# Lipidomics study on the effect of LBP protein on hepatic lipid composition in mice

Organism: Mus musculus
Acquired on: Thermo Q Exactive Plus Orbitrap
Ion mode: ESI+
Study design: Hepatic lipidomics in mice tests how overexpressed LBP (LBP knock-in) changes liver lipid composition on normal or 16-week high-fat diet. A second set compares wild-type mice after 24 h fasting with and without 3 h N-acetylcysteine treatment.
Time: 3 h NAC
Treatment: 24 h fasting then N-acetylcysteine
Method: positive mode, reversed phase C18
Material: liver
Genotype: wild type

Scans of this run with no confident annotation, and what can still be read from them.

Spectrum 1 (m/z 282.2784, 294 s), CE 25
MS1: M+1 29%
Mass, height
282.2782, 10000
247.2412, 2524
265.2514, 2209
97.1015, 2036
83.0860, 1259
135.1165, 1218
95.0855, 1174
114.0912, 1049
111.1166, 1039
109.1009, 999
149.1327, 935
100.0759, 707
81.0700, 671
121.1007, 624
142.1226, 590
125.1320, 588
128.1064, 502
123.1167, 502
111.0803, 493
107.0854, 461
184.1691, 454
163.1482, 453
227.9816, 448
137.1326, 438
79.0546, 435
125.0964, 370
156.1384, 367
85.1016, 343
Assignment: Composition C18H36NO+; not identified further. Likely class: Fatty Acyls.
Annotated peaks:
  282.2782 precursor
  184.1691 C11H22NO+
  156.1384 C9H18NO+
  149.1327 C11H17+
  142.1226 C8H16NO+
  137.1326 C10H17+
  135.1165 C10H15+
  128.1064 C7H14NO+
  125.1320 C9H17+
  125.0964 C8H13O+
  123.1167 C9H15+
  121.1007 C9H13+
  114.0912 C6H12NO+
  111.1166 C8H15+
  111.0803 C7H11O+
  109.1009 C8H13+
  107.0854 C8H11+
  100.0759 C5H10NO+
  97.1015 C7H13+
  95.0855 C7H11+
  85.1016 C6H13+
  83.0860 C6H11+
  81.0700 C6H9+
  79.0546 C6H7+

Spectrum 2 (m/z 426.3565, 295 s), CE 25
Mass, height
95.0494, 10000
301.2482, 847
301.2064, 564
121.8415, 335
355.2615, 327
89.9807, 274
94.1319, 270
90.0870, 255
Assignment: Composition C25H48NO4+; not identified further. Likely class: Fatty Acyls. This scan alone may not settle the call.
Annotated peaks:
  95.0494 C6H7O+

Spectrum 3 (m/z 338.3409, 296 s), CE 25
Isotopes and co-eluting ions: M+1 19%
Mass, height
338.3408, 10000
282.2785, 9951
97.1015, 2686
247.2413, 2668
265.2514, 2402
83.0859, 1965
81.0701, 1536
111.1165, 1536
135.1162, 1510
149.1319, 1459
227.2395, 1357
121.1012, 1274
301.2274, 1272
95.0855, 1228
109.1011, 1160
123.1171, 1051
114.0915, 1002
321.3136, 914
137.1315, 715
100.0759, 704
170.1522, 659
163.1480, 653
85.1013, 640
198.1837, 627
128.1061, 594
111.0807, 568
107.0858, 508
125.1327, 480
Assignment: Likely formula C22H43NO ([M+H]+, ion C22H44NO+).
Ranked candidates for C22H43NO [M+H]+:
  N-tert-butyloctadec-9-enamide, CCCCCCCCC=CCCCCCCCC(=O)NC(C)(C)C 12%
  none of these 88%
Annotated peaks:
  338.3408 precursor
  282.2785 C18H36NO+
  163.1480 C12H19+
  149.1319 C11H17+
  135.1162 C10H15+
  125.1327 C9H17+
  123.1171 C9H15+
  121.1012 C9H13+
  114.0915 C6H12NO+
  111.1165 C8H15+
  111.0807 C7H11O+
  109.1011 C8H13+
  107.0858 C8H11+
  100.0759 C5H10NO+
  97.1015 C7H13+
  95.0855 C7H11+
  85.1013 C6H13+
  83.0859 C6H11+
  81.0701 C6H9+

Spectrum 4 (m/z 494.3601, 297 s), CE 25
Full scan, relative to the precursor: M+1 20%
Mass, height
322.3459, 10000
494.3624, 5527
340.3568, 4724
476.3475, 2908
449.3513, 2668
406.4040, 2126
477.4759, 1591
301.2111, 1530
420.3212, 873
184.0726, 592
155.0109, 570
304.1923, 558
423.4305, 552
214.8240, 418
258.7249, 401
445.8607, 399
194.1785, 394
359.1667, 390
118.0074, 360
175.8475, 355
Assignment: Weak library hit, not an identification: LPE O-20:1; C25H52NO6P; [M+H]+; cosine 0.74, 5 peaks. Formula candidates: C27H48N3O5+ (41% of fragment height).

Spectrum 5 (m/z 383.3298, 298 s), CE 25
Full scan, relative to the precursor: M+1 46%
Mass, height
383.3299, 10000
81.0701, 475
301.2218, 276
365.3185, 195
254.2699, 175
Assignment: Composition C27H43O+; not identified further. This scan alone may not settle the call.

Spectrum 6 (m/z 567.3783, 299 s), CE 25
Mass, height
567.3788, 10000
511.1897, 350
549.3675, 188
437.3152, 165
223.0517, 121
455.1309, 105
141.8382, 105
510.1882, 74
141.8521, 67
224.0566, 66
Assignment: Composition C29H56N2NaO5S+; not identified further. Another ion of the same compound would help confirm this.

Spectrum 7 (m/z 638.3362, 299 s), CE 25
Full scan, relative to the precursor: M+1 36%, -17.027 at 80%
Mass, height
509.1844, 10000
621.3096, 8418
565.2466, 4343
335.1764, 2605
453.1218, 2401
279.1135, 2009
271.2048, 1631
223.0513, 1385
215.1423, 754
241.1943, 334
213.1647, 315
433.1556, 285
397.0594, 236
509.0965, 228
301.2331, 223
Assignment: Ion formula probably C33H54NO7P2+.
Ranked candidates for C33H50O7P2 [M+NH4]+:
  CC(C)(C)c1ccc(OP2OCC3(CO2)COP(=O)(Oc2ccc(C(C)(C)C)cc2C(C)(C)C)OC3)c(C(C)(C)C)c1 39%
  none of these 61%
Annotated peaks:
  621.3096 C33H51O7P2+
  565.2466 C29H43O7P2+
  509.1844 C25H35O7P2+
  453.1218 C21H27O7P2+
  279.1135 C8H25O6P2+
  223.0513 C11H12O3P+

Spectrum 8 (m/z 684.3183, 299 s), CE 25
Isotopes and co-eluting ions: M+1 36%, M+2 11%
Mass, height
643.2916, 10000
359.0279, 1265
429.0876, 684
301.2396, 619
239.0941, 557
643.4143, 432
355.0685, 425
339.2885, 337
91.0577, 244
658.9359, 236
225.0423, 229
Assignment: Formula candidates: C28H50N3O16+ (77% of fragment height).

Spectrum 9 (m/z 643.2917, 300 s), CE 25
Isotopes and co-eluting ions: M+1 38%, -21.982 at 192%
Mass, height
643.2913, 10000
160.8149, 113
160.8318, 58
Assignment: Composition C33H50NaO7P2+; not identified further. Another ion of the same compound would help confirm this.

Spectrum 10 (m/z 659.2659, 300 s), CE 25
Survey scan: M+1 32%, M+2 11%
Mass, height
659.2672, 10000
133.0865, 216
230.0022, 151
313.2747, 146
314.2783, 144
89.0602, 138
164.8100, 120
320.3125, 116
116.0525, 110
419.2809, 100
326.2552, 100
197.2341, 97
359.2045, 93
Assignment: Composition C33H50KO7P2+; not identified further. Another ion of the same compound would help confirm this.

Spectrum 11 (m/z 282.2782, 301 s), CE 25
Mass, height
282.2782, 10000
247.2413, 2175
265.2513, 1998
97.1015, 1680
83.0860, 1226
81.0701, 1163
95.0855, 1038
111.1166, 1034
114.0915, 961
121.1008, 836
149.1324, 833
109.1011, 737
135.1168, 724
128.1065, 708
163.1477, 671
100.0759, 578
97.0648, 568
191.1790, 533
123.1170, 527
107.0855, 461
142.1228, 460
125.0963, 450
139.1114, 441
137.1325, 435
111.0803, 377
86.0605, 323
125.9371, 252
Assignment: Composition C18H36NO+; not identified further. Likely class: Fatty Acyls.
Annotated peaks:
  282.2782 precursor
  149.1324 C11H17+
  142.1228 C8H16NO+
  139.1114 C9H15O+
  137.1325 C10H17+
  135.1168 C10H15+
  128.1065 C7H14NO+
  125.0963 C8H13O+
  123.1170 C9H15+
  121.1008 C9H13+
  114.0915 C6H12NO+
  111.1166 C8H15+
  111.0803 C7H11O+
  109.1011 C8H13+
  107.0855 C8H11+
  100.0759 C5H10NO+
  97.1015 C7H13+
  97.0648 C6H9O+
  95.0855 C7H11+
  86.0605 C4H8NO+
  83.0860 C6H11+
  81.0701 C6H9+

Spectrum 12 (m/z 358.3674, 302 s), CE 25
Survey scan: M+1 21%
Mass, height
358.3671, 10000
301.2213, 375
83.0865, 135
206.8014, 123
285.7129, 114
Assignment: Ion formula probably C22H48NO2+.

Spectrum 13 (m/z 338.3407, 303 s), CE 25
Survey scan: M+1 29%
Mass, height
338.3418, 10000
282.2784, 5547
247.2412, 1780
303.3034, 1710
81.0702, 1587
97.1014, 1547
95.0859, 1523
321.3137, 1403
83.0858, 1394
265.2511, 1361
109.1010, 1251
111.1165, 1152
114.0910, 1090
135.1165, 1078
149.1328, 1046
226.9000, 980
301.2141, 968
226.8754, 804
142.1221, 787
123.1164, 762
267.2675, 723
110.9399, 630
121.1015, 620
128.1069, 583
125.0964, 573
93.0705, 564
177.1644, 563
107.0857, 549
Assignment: Likely formula C22H43NO ([M+H]+, ion C22H44NO+).
Ranked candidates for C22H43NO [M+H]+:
  N-tert-butyloctadec-9-enamide, CCCCCCCCC=CCCCCCCCC(=O)NC(C)(C)C 12%
  none of these 88%
Annotated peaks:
  338.3418 precursor
  282.2784 C18H36NO+
  267.2675 C18H35O+
  177.1644 C13H21+
  149.1328 C11H17+
  142.1221 C8H16NO+
  135.1165 C10H15+
  128.1069 C7H14NO+
  125.0964 C8H13O+
  123.1164 C9H15+
  121.1015 C9H13+
  114.0910 C6H12NO+
  111.1165 C8H15+
  109.1010 C8H13+
  107.0857 C8H11+
  97.1014 C7H13+
  95.0859 C7H11+
  93.0705 C7H9+
  83.0858 C6H11+
  81.0702 C6H9+

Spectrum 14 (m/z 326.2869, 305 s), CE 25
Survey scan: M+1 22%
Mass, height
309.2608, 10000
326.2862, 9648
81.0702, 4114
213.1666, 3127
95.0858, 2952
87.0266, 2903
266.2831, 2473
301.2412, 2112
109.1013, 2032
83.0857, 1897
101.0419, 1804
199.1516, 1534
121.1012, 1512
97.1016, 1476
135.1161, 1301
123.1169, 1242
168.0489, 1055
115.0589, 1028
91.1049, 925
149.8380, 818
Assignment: Formula candidates: C20H40NS+ (71% of fragment height). Top candidate: [M+H]+ of C20H39NS. Assuming C20H40NS+: fragments: 309.2608 C20H37S+, 213.1666 C13H25S+, 199.1516 C12H23S+, 135.1161 C10H15+, 123.1169 C9H15+, 121.1012 C9H13+, 109.1013 C8H13+, 101.0419 C5H9S+, 97.1016 C7H13+, 95.0858 C7H11+, 87.0266 C4H7S+, 83.0857 C6H11+, 81.0702 C6H9+. Neutral losses: NH3 to 309.2608.

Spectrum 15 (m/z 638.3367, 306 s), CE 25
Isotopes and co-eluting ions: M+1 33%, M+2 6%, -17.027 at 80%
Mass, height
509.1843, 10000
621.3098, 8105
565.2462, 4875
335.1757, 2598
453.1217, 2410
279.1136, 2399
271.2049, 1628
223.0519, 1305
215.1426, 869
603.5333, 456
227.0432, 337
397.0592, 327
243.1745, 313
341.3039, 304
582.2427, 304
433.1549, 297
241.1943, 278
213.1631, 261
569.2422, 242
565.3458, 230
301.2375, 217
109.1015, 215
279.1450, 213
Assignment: Ion formula probably C33H54NO7P2+.
Ranked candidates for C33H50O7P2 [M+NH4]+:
  CC(C)(C)c1ccc(OP2OCC3(CO2)COP(=O)(Oc2ccc(C(C)(C)C)cc2C(C)(C)C)OC3)c(C(C)(C)C)c1 39%
  none of these 61%
Annotated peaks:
  621.3098 C33H51O7P2+
  565.2462 C29H43O7P2+
  509.1843 C25H35O7P2+
  453.1217 C21H27O7P2+
  335.1757 C12H33O6P2+
  279.1136 C8H25O6P2+
  271.2049 C19H27O+
  223.0519 C11H12O3P+
  215.1426 C15H19O+
